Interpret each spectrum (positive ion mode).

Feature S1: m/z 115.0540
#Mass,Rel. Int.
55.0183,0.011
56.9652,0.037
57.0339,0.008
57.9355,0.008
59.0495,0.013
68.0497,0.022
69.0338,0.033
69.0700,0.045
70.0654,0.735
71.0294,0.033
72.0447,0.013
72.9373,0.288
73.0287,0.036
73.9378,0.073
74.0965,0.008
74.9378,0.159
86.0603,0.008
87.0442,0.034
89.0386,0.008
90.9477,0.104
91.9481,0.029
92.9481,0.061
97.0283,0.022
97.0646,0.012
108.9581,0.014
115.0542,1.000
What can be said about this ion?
Not annotated. Eluted at 5.0 min.

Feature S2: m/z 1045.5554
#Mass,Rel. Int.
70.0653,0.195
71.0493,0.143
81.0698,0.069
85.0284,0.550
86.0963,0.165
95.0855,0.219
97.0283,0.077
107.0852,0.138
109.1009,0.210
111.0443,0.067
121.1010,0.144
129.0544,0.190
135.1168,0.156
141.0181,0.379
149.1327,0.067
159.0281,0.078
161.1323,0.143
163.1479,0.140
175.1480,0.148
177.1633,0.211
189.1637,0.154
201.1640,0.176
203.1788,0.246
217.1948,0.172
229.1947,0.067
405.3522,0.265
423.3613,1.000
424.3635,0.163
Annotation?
Fragments with one fitting formula: 163.1479 C12H19+, 161.1323 C12H17+, 149.1327 C11H17+, 141.0181 C6H5O4+, 135.1168 C10H15+, 129.0544 C6H9O3+, 121.1010 C9H13+, 111.0443 C6H7O2+, 109.1009 C8H13+, 107.0852 C8H11+, 97.0283 C5H5O2+, 95.0855 C7H11+, 86.0963 C5H12N+, 85.0284 C4H5O2+, 81.0698 C6H9+, 71.0493 C4H7O+, 70.0653 C4H8N+. Eluted at 5.0 min.

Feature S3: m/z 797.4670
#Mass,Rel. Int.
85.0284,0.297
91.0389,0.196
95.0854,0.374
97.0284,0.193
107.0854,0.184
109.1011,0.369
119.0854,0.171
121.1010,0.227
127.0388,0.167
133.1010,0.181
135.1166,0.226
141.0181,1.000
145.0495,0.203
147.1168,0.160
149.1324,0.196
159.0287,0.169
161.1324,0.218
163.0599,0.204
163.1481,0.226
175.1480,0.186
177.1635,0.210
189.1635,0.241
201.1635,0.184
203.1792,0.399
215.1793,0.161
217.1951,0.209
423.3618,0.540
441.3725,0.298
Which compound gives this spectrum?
[M+H]+ of C42H68O14; a weak lead is Soyasaponin III, CC1(C)CC(O)C2(C)CCC3(C)C(=CCC4C5(C)CCC(OC6OC(C(=O)O)C(O)C(O)C6OC6OC(CO)C(O)C(O)C6O)C(C)(CO)C5CCC43C)C2C1 or something close to it. Eluted at 5.0 min.
Ranked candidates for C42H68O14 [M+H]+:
Soyasaponin III, CC1(C)CC(O)C2(C)CCC3(C)C(=CCC4C5(C)CCC(OC6OC(C(=O)O)C(O)C(O)C6OC6OC(CO)C(O)C(O)C6O)C(C)(CO)C5CCC43C)C2C1 (0.29)
none of these (0.71)
Fragment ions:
85.0284 C4H5O2+
91.0389 C3H7O3+
95.0854 C7H11+
97.0284 C5H5O2+
107.0854 C8H11+
109.1011 C8H13+
119.0854 C9H11+
121.1010 C9H13+
127.0388 C6H7O3+
133.1010 C10H13+
135.1166 C10H15+
141.0181 C6H5O4+
145.0495 C6H9O4+
147.1168 C11H15+
149.1324 C11H17+
159.0287 C6H7O5+
161.1324 C12H17+
163.0599 C6H11O5+
163.1481 C12H19+
175.1480 C13H19+
177.1635 C13H21+
189.1635 C14H21+
201.1635 C15H21+
203.1792 C15H23+
215.1793 C16H23+
217.1951 C16H25+
423.3618 C30H47O+
441.3725 C30H49O2+

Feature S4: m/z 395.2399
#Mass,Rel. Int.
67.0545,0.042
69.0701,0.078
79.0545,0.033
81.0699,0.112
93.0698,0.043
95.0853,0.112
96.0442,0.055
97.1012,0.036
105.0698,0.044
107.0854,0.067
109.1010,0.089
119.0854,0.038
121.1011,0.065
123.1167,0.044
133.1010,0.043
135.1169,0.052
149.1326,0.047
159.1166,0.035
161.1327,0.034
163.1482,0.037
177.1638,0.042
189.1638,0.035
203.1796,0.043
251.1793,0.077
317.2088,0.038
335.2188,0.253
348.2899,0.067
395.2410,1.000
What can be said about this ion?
Ion C20H36NaO6+, likely [M+Na]+ of C20H36O6; structure open. Eluted at 5.0 min.
Fragment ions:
67.0545 C5H7+
69.0701 C5H9+
79.0545 C6H7+
81.0699 C6H9+
93.0698 C7H9+
95.0853 C7H11+
97.1012 C7H13+
105.0698 C8H9+
107.0854 C8H11+
109.1010 C8H13+
119.0854 C9H11+
121.1011 C9H13+
123.1167 C9H15+
133.1010 C10H13+
135.1169 C10H15+
149.1326 C11H17+
159.1166 C12H15+
161.1327 C12H17+
163.1482 C12H19+
177.1638 C13H21+
189.1638 C14H21+
203.1796 C15H23+
251.1793 C19H23+
317.2088 C18H30NaO3+
335.2188 C18H32NaO4+
395.2410 C20H36NaO6+ precursor

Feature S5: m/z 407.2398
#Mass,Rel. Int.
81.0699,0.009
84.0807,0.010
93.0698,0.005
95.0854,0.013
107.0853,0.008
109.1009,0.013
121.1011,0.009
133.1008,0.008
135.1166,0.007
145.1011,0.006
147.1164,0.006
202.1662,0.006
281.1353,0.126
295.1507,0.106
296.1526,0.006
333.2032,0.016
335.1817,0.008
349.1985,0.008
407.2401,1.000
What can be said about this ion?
Ion formula probably C21H36NaO6+. Eluted at 5.0 min.
Fragment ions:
81.0699 C6H9+
93.0698 C7H9+
95.0854 C7H11+
107.0853 C8H11+
109.1009 C8H13+
121.1011 C9H13+
133.1008 C10H13+
135.1166 C10H15+
145.1011 C11H13+
147.1164 C11H15+
281.1353 C13H22NaO5+
295.1507 C14H24NaO5+
333.2032 C18H30NaO4+
335.1817 C17H28NaO5+
349.1985 C18H30NaO5+
407.2401 C21H36NaO6+ precursor

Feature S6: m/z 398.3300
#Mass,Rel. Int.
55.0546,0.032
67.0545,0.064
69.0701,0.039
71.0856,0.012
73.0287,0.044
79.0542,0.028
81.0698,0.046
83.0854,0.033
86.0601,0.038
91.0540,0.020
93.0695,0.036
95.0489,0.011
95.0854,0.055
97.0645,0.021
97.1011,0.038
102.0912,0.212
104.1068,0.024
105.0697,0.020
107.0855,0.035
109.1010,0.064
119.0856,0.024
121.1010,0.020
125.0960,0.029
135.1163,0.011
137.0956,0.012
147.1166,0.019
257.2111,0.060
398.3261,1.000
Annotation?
Fragments with one fitting formula: 147.1166 C11H15+, 137.0956 C9H13O+, 135.1163 C10H15+, 125.0960 C8H13O+, 121.1010 C9H13+, 119.0856 C9H11+, 109.1010 C8H13+, 107.0855 C8H11+, 105.0697 C8H9+, 104.1068 C5H14NO+, 102.0912 C5H12NO+, 97.1011 C7H13+, 97.0645 C6H9O+, 95.0854 C7H11+, 95.0489 C6H7O+, 93.0695 C7H9+, 91.0540 C7H7+, 86.0601 C4H8NO+, 83.0854 C6H11+, 81.0698 C6H9+, 79.0542 C6H7+, 73.0287 C3H5O2+, 71.0856 C5H11+, 69.0701 C5H9+, 67.0545 C5H7+, 55.0546 C4H7+. Eluted at 5.0 min.

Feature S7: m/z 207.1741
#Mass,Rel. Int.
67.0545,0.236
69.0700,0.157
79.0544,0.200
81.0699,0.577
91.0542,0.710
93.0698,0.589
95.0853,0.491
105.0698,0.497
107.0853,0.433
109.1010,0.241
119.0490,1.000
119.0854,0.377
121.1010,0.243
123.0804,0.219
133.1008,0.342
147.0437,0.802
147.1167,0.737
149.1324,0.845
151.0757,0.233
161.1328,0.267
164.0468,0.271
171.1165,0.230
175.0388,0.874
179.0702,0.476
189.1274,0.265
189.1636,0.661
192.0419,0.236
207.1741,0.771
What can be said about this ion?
The ion is C14H23O+. Eluted at 5.0 min.
Fragment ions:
67.0545 C5H7+
69.0700 C5H9+
79.0544 C6H7+
81.0699 C6H9+
91.0542 C7H7+
93.0698 C7H9+
95.0853 C7H11+
105.0698 C8H9+
107.0853 C8H11+
109.1010 C8H13+
119.0854 C9H11+
121.1010 C9H13+
123.0804 C8H11O+
133.1008 C10H13+
147.1167 C11H15+
149.1324 C11H17+
161.1328 C12H17+
189.1636 C14H21+
207.1741 C14H23O+ precursor

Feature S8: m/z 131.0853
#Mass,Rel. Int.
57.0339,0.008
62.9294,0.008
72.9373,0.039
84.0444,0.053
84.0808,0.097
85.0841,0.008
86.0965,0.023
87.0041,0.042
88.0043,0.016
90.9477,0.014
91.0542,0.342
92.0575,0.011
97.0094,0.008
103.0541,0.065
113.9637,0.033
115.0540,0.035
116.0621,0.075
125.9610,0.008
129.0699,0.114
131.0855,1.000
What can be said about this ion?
Mass differences fit C2H4 to 103.0541. Fragments with one fitting formula: 129.0699 C10H9+, 115.0540 C9H7+, 103.0541 C8H7+, 91.0542 C7H7+. Eluted at 5.0 min.

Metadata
Source given for the study: C57BL/6N
Instrument: Q Exactive
Time: pre sleep deprivation
Latitude and longitude as deposited: 42.06 N, 87.67 W
Method: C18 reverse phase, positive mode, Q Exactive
Material: control food
Extract: methanol-water (1:1)
Study: ONR Primary - Stool
